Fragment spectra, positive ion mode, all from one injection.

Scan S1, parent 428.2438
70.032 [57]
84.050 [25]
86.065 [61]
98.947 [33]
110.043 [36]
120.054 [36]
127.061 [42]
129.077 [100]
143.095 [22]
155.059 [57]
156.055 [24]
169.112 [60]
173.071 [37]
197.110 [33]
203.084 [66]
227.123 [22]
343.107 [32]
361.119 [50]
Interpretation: By mass alone: 156.055 C9H6N3+. No confident formula. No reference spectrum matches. RT 1.8 min.

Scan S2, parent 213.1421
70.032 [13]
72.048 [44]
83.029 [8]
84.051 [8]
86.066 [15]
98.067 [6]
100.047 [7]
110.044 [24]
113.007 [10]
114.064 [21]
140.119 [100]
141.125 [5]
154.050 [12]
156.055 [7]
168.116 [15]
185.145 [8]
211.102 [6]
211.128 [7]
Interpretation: No confident formula. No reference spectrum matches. RT 3.0 min.

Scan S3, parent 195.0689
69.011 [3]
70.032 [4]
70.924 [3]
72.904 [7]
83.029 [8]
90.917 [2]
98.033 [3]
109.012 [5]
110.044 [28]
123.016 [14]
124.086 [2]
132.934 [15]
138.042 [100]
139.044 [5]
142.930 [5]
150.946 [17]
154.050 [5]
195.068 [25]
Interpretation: Reads as inorganic or metal-containing ion. A better scan would help confirm this. RT 9.8 min.

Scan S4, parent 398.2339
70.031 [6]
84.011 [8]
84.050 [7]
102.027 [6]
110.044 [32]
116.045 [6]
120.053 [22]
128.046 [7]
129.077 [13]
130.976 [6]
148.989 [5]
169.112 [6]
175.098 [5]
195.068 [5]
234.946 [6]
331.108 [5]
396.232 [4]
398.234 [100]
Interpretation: Tentative composition C24H32NO4+. A better scan would help confirm this. RT 4.5 min.

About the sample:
Sample origin: Paenibacillus
MS platform: impact HD
Time: 48 h
Material: bacterial culture extract
Medium: Nutrient Broth
Dataset: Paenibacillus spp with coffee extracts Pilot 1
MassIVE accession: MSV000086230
